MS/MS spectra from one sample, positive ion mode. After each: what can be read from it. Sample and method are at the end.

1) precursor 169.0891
79.055 / 20
81.071 / 212 (C6H9+ (C3H4O3 lost))
82.073 / 19
84.960 / 21
85.065 / 85 (C5H9O+ (C4H4O2 lost))
93.036 / 13
95.049 / 319 (C6H7O+ (C3H6O2 lost))
96.052 / 23
99.081 / 78 (C6H11O+ (C3H2O2 lost))
109.065 / 999 (C7H9O+ (C2H4O2 lost))
110.068 / 89
111.073 / 11
121.099 / 14
123.076 / 19
127.076 / 80 (C7H11O2+ (C2H2O lost))
128.078 / 13
128.973 / 11
130.011 / 22
137.060 / 627 (C8H9O2+ (CH4O lost))
138.064 / 72
139.073 / 16
141.091 / 100 (C8H13O2+ (CO lost))
142.094 / 19
151.077 / 12
155.070 / 50 (C8H11O3+ (CH2 lost))
167.065 / 14
169.086 / 739 (C9H13O3+ (precursor))
Call: C9H13O3+; most likely C9H12O3 as [M+H]+. No structure assigned. Confidence 0.86. RT 303 s.

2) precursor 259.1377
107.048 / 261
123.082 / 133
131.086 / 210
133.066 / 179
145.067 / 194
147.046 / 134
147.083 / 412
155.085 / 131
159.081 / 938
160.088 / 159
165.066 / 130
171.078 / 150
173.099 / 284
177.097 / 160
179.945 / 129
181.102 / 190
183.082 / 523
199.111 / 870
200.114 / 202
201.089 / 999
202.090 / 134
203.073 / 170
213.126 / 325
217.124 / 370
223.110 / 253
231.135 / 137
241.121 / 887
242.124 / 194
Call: Losses from the precursor: C4H8 to 203.073. No formula scored well. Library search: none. RT 298 s.

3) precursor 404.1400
162.975 / 15
209.084 / 14
227.068 / 20
253.082 / 48
259.095 / 18
271.092 / 29
283.093 / 19
299.092 / 44 (C17H15O5+ (C3H7NO3 lost))
310.082 / 15
323.091 / 48 (C19H15O5+ (CH7NO3 lost))
325.108 / 67 (C19H17O5+ (CH5NO3 lost))
326.105 / 16
327.087 / 999 (C18H15O6+ (C2H7NO2 lost))
328.087 / 176
329.097 / 18
341.102 / 87 (C19H17O6+ (CH5NO2 lost))
343.107 / 19
344.135 / 17
369.097 / 246 (C20H17O7+ (H2O + NH3 lost))
370.107 / 53
371.107 / 25
372.070 / 17
387.107 / 389 (C20H19O8+ (NH3 lost))
387.152 / 27
387.236 / 18
388.116 / 96
389.106 / 18
404.142 / 14
Call: Tentatively COc1cc(C2=CC(=O)OC2CC(=O)O)c(OC)c(O)c1-c1ccc(O)cc1 (C20H18O8, [M+NH4]+). Confidence 0.54. RT 333 s.
Chance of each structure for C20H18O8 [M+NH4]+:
- COc1cc(C2=CC(=O)OC2CC(=O)O)c(OC)c(O)c1-c1ccc(O)cc1 0.54
- Terphenolide, COc1cc(-c2ccc(O)cc2)c(OC)c(O)c1C1=CC(=O)OC1CC(=O)O 0.15
- Diferulic acid, COc1cc(C=CC(=O)O)cc(-c2cc(C=CC(=O)O)cc(OC)c2O)c1O 0.04
- none of these 0.27

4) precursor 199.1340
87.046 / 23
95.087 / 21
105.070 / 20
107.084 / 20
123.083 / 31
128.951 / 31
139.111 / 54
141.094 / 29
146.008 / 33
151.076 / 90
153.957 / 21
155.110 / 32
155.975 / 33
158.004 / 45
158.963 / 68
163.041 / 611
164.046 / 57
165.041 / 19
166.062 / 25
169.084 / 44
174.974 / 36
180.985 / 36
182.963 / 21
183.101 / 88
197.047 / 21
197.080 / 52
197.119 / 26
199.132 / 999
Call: Tentative composition C11H19O3+. The call may need more than this one scan. RT 322 s.

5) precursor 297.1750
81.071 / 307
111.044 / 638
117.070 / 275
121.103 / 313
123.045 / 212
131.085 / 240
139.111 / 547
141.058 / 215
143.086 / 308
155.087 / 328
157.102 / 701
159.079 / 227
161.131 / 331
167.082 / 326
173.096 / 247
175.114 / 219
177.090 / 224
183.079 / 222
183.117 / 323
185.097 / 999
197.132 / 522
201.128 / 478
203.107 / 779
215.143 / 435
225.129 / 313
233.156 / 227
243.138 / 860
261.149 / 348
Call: By mass alone: 121.103 C9H13+, 81.071 C6H9+. No formula scored well. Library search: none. RT 295 s.

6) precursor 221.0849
79.022 / 92
89.939 / 75
119.048 / 145
130.042 / 62
147.041 / 125
162.067 / 256
163.038 / 150 (C9H7O3+ (C3H6O lost))
175.039 / 103 (C10H7O3+ (C2H6O lost))
176.047 / 135
177.055 / 100 (C10H9O3+ (C2H4O lost))
178.063 / 243
178.126 / 166
178.945 / 458
179.062 / 106
181.085 / 995
190.063 / 999
191.035 / 428 (C10H7O4+ (C2H6 lost))
191.068 / 187
191.092 / 70
192.037 / 66
192.070 / 84
193.085 / 684 (C11H13O3+ (CO lost))
194.091 / 80
196.956 / 405
198.949 / 60
206.060 / 707
207.058 / 98
219.104 / 114
Call: C12H13O4+; most likely C12H12O4 as [M+H]+. No structure assigned. Confidence 0.77. RT 326 s.

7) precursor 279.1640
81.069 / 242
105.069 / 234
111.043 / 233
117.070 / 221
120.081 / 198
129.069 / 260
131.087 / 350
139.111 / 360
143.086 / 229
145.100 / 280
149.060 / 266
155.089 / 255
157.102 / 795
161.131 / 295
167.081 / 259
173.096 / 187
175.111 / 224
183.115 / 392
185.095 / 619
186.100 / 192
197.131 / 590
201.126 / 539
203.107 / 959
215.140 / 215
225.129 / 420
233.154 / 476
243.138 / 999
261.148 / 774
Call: By mass alone: 157.102 C12H13+, 143.086 C11H11+, 131.087 C10H11+, 120.081 C8H10N+, 117.070 C9H9+. Often a marker: 120.081 (phenylalanine immonium); isomers are possible. No formula scored well. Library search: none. RT 295 s.

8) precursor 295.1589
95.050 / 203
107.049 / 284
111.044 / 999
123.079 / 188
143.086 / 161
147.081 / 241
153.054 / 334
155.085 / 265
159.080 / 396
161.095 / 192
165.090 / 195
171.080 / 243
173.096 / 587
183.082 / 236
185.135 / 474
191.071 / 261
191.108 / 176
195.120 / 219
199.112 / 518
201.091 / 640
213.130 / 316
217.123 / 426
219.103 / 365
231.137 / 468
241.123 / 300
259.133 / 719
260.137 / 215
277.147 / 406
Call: Probably not a sample metabolite as such: calcium adduct ion, CaC15H27O3+. Confidence 0.51. RT 299 s.

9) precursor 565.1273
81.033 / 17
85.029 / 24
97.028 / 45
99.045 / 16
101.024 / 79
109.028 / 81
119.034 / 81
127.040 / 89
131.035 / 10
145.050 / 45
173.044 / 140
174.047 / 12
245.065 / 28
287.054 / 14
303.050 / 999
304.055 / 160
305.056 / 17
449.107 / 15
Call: Tentative formulas, best first: C22H31O13P2+ 0.54. Top candidate: [M+H]+ of C22H30O13P2. Assuming C22H31O13P2+: main product ions: 173.044 C7H9O5+, 145.050 C6H9O4+, 127.040 C6H7O3+, 119.034 C4H7O4+, 109.028 C6H5O2+, 101.024 C4H5O3+, 97.028 C5H5O2+. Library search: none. RT 307 s.

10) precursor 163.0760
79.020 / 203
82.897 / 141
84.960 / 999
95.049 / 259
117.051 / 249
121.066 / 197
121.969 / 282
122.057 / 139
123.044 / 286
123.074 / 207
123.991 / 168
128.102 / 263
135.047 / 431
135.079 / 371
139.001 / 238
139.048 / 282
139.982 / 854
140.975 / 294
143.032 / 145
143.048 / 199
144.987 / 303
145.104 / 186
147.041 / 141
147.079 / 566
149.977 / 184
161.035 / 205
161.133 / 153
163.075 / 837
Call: Tentative composition C10H11O2+. RT 292 s.

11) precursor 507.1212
81.034 / 42 (C5H5O+)
85.028 / 22
97.028 / 30
99.044 / 18
109.029 / 87 (C6H5O2+)
127.039 / 90 (C6H7O3+)
145.049 / 31
187.060 / 134 (C8H11O5+)
188.064 / 10
303.050 / 999 (C15H11O7+)
304.054 / 223
305.056 / 24
Call: [M+H]+ of C23H22O13; probably Quercetin-3-O-glucosyl-6''-acetate, CC(=O)OCC1OC(Oc2c(-c3ccc(O)c(O)c3)oc3cc(O)cc(O)c3c2=O)C(O)C(O)C1O or a near isomer. Confidence 0.71. RT 293 s.

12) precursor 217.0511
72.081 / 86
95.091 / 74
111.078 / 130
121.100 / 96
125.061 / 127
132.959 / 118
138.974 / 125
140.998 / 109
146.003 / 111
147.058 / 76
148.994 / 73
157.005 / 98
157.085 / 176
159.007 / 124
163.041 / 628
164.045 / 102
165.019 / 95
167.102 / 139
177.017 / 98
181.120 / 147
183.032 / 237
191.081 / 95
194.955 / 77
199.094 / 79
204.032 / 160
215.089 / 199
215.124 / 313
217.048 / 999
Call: No formula scored well. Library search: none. RT 320 s.

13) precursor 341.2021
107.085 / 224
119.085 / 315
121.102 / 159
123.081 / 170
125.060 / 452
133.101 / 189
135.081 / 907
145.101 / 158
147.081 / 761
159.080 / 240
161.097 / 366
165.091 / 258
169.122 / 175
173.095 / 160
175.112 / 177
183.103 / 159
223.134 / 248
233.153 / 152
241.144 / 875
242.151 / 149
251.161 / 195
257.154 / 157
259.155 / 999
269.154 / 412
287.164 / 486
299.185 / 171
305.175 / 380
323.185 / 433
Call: By mass alone: 133.101 C10H13+, 121.102 C9H13+. No formula scored well. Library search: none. RT 301 s.

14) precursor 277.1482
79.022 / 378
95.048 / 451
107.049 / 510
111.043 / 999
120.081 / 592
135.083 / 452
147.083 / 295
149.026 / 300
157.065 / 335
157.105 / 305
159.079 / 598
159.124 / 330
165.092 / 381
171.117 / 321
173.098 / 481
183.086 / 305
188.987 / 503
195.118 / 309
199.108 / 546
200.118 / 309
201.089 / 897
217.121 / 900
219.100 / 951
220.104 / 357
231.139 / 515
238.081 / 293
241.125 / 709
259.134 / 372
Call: Losses from the precursor: 2 H2O to 241.125. By mass alone: 171.117 C13H15+, 120.081 C8H10N+. Often a marker: 120.081 (phenylalanine immonium); isomers are possible. No formula scored well. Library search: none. RT 299 s.

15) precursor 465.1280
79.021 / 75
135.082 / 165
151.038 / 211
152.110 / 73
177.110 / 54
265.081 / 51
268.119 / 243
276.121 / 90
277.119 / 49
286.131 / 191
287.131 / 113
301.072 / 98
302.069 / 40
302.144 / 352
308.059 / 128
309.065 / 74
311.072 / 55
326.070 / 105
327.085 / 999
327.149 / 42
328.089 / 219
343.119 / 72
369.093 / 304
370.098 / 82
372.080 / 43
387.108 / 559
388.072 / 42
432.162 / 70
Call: By mass alone: 135.082 C9H11O+. Tentative formulas, best first: C20H25N4O5S2+ 0.10. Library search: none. RT 333 s.

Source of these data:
MS platform: Maxis II HD Bruker q-TOF
Method: filtering window 4 Da
Material: NIH natural products library plate 15
Study: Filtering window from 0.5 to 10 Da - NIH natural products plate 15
Tags: Spectral libraries, Filtering windows, NIH
